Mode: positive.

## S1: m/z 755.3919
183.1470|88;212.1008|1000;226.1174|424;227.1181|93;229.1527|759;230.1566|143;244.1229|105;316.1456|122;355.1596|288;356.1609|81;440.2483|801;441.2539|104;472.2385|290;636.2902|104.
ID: Ion C33H55N8O12+, likely [M+H]+ of C33H54N8O12; structure open. Elutes at 214 s.
Assigned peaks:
  183.1470 = C10H19N2O+
  212.1008 = C9H14N3O3+
  226.1174 = C10H16N3O3+
  229.1527 = C11H21N2O3+
  244.1229 = C5H18N5O6+

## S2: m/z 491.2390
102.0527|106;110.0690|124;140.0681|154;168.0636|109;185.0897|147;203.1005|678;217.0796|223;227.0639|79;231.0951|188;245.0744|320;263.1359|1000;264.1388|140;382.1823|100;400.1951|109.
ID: Small ions: 102.0527 C4H8NO2+. Elutes at 216 s.

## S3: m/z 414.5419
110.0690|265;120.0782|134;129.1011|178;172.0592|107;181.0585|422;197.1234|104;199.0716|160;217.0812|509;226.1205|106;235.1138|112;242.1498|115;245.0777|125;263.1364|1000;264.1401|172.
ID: Not annotated. Elutes at 216 s.

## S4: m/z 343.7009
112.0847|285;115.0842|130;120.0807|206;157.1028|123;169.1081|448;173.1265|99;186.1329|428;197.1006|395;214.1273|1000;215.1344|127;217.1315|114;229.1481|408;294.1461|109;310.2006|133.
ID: Small ions: 115.0842 C5H11N2O+. Elutes at 220 s.

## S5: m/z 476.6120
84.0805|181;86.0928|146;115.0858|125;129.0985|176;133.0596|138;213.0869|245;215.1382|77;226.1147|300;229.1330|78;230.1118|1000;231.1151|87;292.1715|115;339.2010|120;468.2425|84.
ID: Small ions: 115.0858 C5H11N2O+, 84.0805 C5H10N+. Elutes at 221 s.

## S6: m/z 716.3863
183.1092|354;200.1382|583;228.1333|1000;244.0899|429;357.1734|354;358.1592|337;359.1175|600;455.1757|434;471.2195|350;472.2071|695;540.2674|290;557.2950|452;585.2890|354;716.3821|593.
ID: Ion C31H54N7O12+, likely [M+H]+ of C31H53N7O12; structure open. Elutes at 223 s.
Assigned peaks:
  200.1382 = C9H18N3O2+
  455.1757 = C19H27N4O9+
  716.3821 = C31H54N7O12+ (precursor)

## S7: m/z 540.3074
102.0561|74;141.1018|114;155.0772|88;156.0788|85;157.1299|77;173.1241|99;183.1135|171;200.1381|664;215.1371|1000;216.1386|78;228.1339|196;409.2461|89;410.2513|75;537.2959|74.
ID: No confident match or formula. Elutes at 223 s.

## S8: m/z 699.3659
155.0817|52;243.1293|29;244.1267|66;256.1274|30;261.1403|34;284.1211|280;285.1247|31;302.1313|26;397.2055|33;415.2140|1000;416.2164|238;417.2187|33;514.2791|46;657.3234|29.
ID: Candidate ion formulas, none certain: C41H49F2N4O4+ 0.40; C38H50F3N4O5+ 0.35. Elutes at 226 s.

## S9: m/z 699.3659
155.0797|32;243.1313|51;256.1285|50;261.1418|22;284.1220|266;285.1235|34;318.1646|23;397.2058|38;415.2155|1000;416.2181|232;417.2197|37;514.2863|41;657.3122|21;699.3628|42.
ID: Candidate ion formulas, none certain: C41H49F2N4O4+ 0.40. Elutes at 227 s.

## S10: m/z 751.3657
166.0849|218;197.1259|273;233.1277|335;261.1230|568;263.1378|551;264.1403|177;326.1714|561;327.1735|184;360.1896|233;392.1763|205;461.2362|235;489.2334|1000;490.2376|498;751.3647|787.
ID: Tentatively CC(C)C(NC(=O)C1CCCN1C(=O)C(N)Cc1ccc(O)cc1)C(=O)NC(CCC(=O)O)C(=O)N1CCCC1C(=O)NC(Cc1ccccc1)C(=O)O or a related isomer (C38H50N6O10, [M+H]+). Elutes at 230 s.
Ranked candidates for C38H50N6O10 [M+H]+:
  0.51 CC(C)C(NC(=O)C1CCCN1C(=O)C(N)Cc1ccc(O)cc1)C(=O)NC(CCC(=O)O)C(=O)N1CCCC1C(=O)NC(Cc1ccccc1)C(=O)O
  0.11 CC(C)C(NC(=O)C(N)Cc1ccc(O)cc1)C(=O)N1CCCC1C(=O)NC(CCC(=O)O)C(=O)N1CCCC1C(=O)NC(Cc1ccccc1)C(=O)O
  0.38 other
Assigned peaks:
  166.0849 = C9H12NO2+
  197.1259 = C10H17N2O2+
  233.1277 = C13H17N2O2+
  326.1714 = C20H24NO3+
  751.3647 = C38H51N6O10+ (precursor)

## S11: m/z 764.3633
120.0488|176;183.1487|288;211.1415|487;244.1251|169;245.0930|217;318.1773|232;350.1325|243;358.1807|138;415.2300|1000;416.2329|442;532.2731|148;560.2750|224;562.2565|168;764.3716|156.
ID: Tentative composition C35H54N7O10S+. Elutes at 230 s.
Ranked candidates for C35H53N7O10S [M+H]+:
  0.11 CC(C)CC(NC(=O)C1CCCN1C(=O)C(CCS(C)=O)NC(=O)C(NC(=O)C(N)C(C)O)C(C)O)C(=O)NC(Cc1c[nH]c2ccccc12)C(=O)O (in silico)
  0.04 CCC(C)C(NC(=O)C1CCCN1C(=O)C(CCS(C)=O)NC(=O)C(NC(=O)C(N)C(C)O)C(C)O)C(=O)NC(Cc1c[nH]c2ccccc12)C(=O)O (in silico)
  0.85 other
Assigned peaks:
  183.1487 = C10H19N2O+
  211.1415 = C11H19N2O2+
  318.1773 = C17H24N3O3+

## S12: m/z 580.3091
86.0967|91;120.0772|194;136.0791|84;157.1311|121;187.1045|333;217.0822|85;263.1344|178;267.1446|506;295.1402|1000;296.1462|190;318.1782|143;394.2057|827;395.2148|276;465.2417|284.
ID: Ion C31H42N5O6+, likely [M+H]+ of C31H41N5O6; structure open. Elutes at 231 s.
Ranked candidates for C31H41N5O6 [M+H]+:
  0.40 CC(NC(=O)C(NC(=O)C(Cc1ccccc1)NC(=O)C(N)Cc1ccccc1)C(C)C)C(=O)N1CCCC1C(=O)O
  0.60 other
Assigned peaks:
  86.0967 = C5H12N+
  157.1311 = C8H17N2O+
  295.1402 = C18H19N2O2+
  318.1782 = C17H24N3O3+
  465.2417 = C26H33N4O4+

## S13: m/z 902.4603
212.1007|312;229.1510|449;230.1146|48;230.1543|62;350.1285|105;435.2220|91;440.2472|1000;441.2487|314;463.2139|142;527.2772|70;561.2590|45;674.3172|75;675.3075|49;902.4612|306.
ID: Tentatively CCC(C)C(NC(=O)C1CCCN1C(=O)C(CC(N)=O)NC(=O)C1CCCN1C(=O)C(NC(=O)C(CC(=O)O)NC(=O)C(CO)NC(=O)C(N)Cc1ccccc1)C(C)CC)C(=O)O or a related isomer (C42H63N9O13, [M+H]+). Elutes at 232 s.
Ranked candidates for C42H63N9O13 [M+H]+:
  0.28 CCC(C)C(NC(=O)C1CCCN1C(=O)C(CC(N)=O)NC(=O)C1CCCN1C(=O)C(NC(=O)C(CC(=O)O)NC(=O)C(CO)NC(=O)C(N)Cc1ccccc1)C(C)CC)C(=O)O
  0.72 other
Assigned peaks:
  212.1007 = C9H14N3O3+
  902.4612 = C42H64N9O13+ (precursor)

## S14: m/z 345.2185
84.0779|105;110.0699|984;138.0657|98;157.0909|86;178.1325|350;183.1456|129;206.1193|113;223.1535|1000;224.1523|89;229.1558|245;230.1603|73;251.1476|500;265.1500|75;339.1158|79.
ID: Reads as magnesium adduct ion (MgC13H34N2O5Na+). Elutes at 233 s.

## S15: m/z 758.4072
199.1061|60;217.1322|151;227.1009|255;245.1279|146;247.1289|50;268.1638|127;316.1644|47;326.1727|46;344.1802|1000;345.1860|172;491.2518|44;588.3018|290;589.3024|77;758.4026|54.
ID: Ion C37H56N7O10+, likely [M+H]+ of C37H55N7O10; structure open. Likely class: Carboxylic acids and derivatives. Elutes at 233 s.
Ranked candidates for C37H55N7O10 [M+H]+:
  0.22 CC(NC(=O)C(N)C(C)C)C(=O)N1CCCC1C(=O)NC(Cc1ccccc1)C(=O)N1CCCC1C(=O)NC(CCC(=O)O)C(=O)NC(C(=O)O)C(C)C (in silico)
  0.78 other
Assigned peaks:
  199.1061 = C9H15N2O3+
  217.1322 = C13H17N2O+
  268.1638 = C13H22N3O3+
  758.4026 = C37H56N7O10+ (precursor)

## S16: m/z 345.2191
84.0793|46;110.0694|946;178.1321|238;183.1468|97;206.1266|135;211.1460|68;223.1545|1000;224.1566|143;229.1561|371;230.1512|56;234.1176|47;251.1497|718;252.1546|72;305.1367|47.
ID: Reads as magnesium adduct ion (MgC13H34N2O5Na+). Elutes at 233 s.

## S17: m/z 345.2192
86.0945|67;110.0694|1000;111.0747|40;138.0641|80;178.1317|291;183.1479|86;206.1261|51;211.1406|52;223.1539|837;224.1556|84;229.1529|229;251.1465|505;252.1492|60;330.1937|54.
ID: Reads as magnesium adduct ion (MgC13H34N2O5Na+). Elutes at 234 s.

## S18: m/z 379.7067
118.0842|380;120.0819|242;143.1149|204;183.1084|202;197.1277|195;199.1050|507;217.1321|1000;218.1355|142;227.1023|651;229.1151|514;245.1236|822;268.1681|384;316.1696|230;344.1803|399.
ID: Small ions: 118.0842 C5H12NO2+. Elutes at 234 s.

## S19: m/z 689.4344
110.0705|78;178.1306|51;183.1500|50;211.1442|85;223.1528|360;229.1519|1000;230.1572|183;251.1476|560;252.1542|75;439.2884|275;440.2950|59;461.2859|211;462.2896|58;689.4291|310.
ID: Ion C34H57N8O7+, likely [M+H]+ of C34H56N8O7; structure open. Elutes at 235 s.
Ranked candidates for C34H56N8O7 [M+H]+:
  0.28 CC(C)CC(NC(=O)C1CCCN1C(=O)C(CC(C)C)NC(=O)C1CCCN1C(=O)C(CC(C)C)NC(=O)C(N)Cc1cnc[nH]1)C(=O)O
  0.72 other
Assigned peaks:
  110.0705 = C5H8N3+
  178.1306 = C10H16N3+
  211.1442 = C16H19+
  229.1519 = C11H21N2O3+
  689.4291 = C34H57N8O7+ (precursor)

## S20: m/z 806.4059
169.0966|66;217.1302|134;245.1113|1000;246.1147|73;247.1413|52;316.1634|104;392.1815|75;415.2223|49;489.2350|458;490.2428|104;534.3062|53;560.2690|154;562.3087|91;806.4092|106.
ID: Tentatively CC(NC(=O)C(NC(=O)C(N)Cc1ccccc1)C(C)C)C(=O)N1CCCC1C(=O)NC(Cc1ccccc1)C(=O)N1CCCC1C(=O)NC(CCC(=O)O)C(=O)O or a related isomer (C41H55N7O10, [M+H]+). Elutes at 236 s.
Ranked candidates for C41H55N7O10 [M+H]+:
  0.58 CC(NC(=O)C(NC(=O)C(N)Cc1ccccc1)C(C)C)C(=O)N1CCCC1C(=O)NC(Cc1ccccc1)C(=O)N1CCCC1C(=O)NC(CCC(=O)O)C(=O)O
  0.42 other
Assigned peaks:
  169.0966 = C8H13N2O2+
  217.1302 = C13H17N2O+
  247.1413 = C14H19N2O2+
  806.4092 = C41H56N7O10+ (precursor)

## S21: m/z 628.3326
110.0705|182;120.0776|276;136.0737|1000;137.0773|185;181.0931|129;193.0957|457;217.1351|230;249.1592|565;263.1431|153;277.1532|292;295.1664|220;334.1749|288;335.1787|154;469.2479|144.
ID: Tentatively CC(C)CC(NC(=O)C(Cc1ccc(O)cc1)NC(=O)CNC(=O)C(CC(C)C)NC(=O)C(N)Cc1ccc(O)cc1)C(=O)O or a related isomer (C32H45N5O8, [M+H]+). Elutes at 240 s.
Ranked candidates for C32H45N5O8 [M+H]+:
  0.41 CC(C)CC(NC(=O)C(Cc1ccc(O)cc1)NC(=O)CNC(=O)C(CC(C)C)NC(=O)C(N)Cc1ccc(O)cc1)C(=O)O
  0.05 CCC(C)C(NC(=O)C(N)Cc1ccc(O)cc1)C(=O)NCC(=O)NC(Cc1ccc(O)cc1)C(=O)NC(CC(C)C)C(=O)O (in silico)
  0.54 other
Assigned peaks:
  110.0705 = C5H8N3+
  136.0737 = C8H10NO+
  193.0957 = C10H13N2O2+
  295.1664 = C20H23O2+

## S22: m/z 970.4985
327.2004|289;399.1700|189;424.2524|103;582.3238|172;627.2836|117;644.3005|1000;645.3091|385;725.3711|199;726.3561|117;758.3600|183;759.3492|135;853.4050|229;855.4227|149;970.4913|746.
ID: Tentative composition C45H68N11O13+. The call may need more than this one scan. Elutes at 241 s.

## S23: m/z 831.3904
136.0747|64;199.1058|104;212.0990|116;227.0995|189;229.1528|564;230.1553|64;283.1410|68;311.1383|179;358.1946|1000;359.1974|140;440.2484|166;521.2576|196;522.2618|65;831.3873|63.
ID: Tentative composition C43H55N6O11+. Elutes at 250 s.
Assigned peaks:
  136.0747 = C8H10NO+
  199.1058 = C9H15N2O3+
  229.1528 = C11H21N2O3+
  283.1410 = C17H19N2O2+
  831.3873 = C43H55N6O11+ (precursor)

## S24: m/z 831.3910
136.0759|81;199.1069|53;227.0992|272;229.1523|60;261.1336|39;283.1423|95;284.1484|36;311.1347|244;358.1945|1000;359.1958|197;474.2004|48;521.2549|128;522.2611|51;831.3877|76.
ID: Tentatively CC(C)CC(NC(=O)C(CCC(=O)O)NC(=O)C1CCCN1C(=O)C(Cc1ccc(O)cc1)NC(=O)C(Cc1ccccc1)NC(=O)C(N)Cc1ccc(O)cc1)C(=O)O or a related isomer (C43H54N6O11, [M+H]+). Likely class: Polypeptides. Elutes at 253 s.
Ranked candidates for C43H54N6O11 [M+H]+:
  0.38 CC(C)CC(NC(=O)C(CCC(=O)O)NC(=O)C1CCCN1C(=O)C(Cc1ccc(O)cc1)NC(=O)C(Cc1ccccc1)NC(=O)C(N)Cc1ccc(O)cc1)C(=O)O
  0.62 other
Assigned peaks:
  199.1069 = C9H15N2O3+
  227.0992 = C10H15N2O4+
  229.1523 = C11H21N2O3+
  283.1423 = C17H19N2O2+
  831.3877 = C43H55N6O11+ (precursor)

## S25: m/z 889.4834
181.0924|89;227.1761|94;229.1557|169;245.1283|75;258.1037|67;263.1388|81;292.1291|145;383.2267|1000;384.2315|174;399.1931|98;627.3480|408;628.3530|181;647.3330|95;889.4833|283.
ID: Ion C46H65N8O10+, likely [M+H]+ of C46H64N8O10; structure open. This scan alone may not settle the call. Elutes at 259 s.
Ranked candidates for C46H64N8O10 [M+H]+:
  0.31 CCC(C)C(NC(=O)C1CCCN1C(=O)CNC(=O)C1CCCN1C(=O)C(Cc1ccccc1)NC(=O)C1CCCN1C(=O)C(Cc1ccc(O)cc1)NC(=O)C(N)C(C)C)C(=O)O
  0.69 other
Assigned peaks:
  227.1761 = C17H23+
  229.1557 = C16H21O+

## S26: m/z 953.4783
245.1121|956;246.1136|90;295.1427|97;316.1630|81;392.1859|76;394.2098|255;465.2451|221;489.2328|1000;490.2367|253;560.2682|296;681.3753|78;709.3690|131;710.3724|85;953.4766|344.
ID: Tentative composition C50H65N8O11+. Elutes at 261 s.
Ranked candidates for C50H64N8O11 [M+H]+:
  0.12 CC(NC(=O)C(NC(=O)C(Cc1ccccc1)NC(=O)C(N)Cc1ccccc1)C(C)C)C(=O)N1CCCC1C(=O)NC(Cc1ccccc1)C(=O)N1CCCC1C(=O)NC(CCC(=O)O)C(=O)O (in silico)
  0.88 other
Assigned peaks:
  316.1630 = C17H22N3O3+
  953.4766 = C50H65N8O11+ (precursor)

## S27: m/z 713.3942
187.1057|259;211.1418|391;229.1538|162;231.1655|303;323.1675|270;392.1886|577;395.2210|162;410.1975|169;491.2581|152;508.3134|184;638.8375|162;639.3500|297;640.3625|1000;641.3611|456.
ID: Unknown. Elutes at 263 s.

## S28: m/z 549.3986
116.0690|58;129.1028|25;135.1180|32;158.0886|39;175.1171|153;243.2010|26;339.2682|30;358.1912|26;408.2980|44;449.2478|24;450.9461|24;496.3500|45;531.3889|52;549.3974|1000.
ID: [M+H]+ of C30H52N4O5; probably Arg-UDCA, CC(CCC(=O)NC(CCCNC(=N)N)C(=O)O)C1CCC2C3C(O)CC4CC(O)CCC4(C)C3CCC12C or a near isomer. Elutes at 304 s.
Ranked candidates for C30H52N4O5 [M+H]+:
  0.31 Arg-UDCA, CC(CCC(=O)NC(CCCNC(=N)N)C(=O)O)C1CCC2C3C(O)CC4CC(O)CCC4(C)C3CCC12C
  0.08 Arg-DCA, CC(CCC(=O)NC(CCCNC(=N)N)C(=O)O)C1CCC2C3CCC4CC(O)CCC4(C)C3CC(O)C12C
  0.61 other
Assigned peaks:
  116.0690 = C5H10NO2+
  175.1171 = C6H15N4O2+
  496.3500 = C30H46N3O3+ loss of 2 H2O + NH3
  531.3889 = C30H51N4O4+ loss of H2O
  549.3974 = C30H53N4O5+ (precursor)

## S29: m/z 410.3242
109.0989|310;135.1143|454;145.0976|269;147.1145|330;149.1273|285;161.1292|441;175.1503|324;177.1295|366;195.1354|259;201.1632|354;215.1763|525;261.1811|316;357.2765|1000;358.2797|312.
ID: [M+NH4]+ of C24H40O4; probably Deoxycholic acid, CC(CCC(=O)O)C1CCC2C3CCC4CC(O)CCC4(C)C3CC(O)C12C or a near isomer. Elutes at 373 s.
Ranked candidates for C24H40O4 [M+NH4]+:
  0.28 Deoxycholic acid, CC(CCC(=O)O)C1CCC2C3CCC4CC(O)CCC4(C)C3CC(O)C12C
  0.12 Hyodeoxycholic acid, CC(CCC(=O)O)C1CCC2C3CC(O)C4CC(O)CCC4(C)C3CCC12C
  0.08 ChenoDeoxyCholic acid, CC(CCC(=O)O)C1CCC2C3C(O)CC4CC(O)CCC4(C)C3CCC12C
  0.07 3beta,4beta-Dihydroxy-5beta-cholan-24-oic acid, CC(CCC(=O)O)C1CCC2C3CCC4C(O)C(O)CCC4(C)C3CCC12C
  0.05 CC(CCC(=O)O)C1CCC2C3CCC4CCC(O)C(O)C4(C)C3CCC12C
  0.40 other
Assigned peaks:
  109.0989 = C8H13+
  135.1143 = C10H15+
  147.1145 = C11H15+
  195.1354 = C12H19O2+
  201.1632 = C15H21+
  215.1763 = C16H23+
  357.2765 = C24H37O2+ loss of 2 H2O + NH3

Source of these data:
Organism or sample type: Mus musculus
MS platform: maXis
Preparation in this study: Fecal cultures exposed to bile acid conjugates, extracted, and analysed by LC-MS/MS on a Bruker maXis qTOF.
Material: fecal culture
Treatment: Tyr-conjugated bile acid
Dose: 5 uM
Method: LC-MS maXis
Data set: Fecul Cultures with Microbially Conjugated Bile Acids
Tags: Bile acid
